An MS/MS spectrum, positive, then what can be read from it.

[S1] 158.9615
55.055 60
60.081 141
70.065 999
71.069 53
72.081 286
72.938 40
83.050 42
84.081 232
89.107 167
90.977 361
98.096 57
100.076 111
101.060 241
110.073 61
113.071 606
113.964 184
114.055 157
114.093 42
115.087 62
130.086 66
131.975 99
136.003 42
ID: Probably not a sample metabolite as such: iron adduct ion, FeC3H5NO3+. A better scan would help confirm this. Elutes at 0.3 min.

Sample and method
Organism or sample type: Mus musculus
Mass spectrometer: Q-Exactive
Preparation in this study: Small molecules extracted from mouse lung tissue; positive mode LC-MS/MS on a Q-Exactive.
Sample: medium: high-fat diet; genotype: LDLR knockout; method: positive mode LC-MS/MS, Q-Exactive; material: lung tissue
Study: Mouse Lung Tissue Extract
Tags: Mouse, Lung
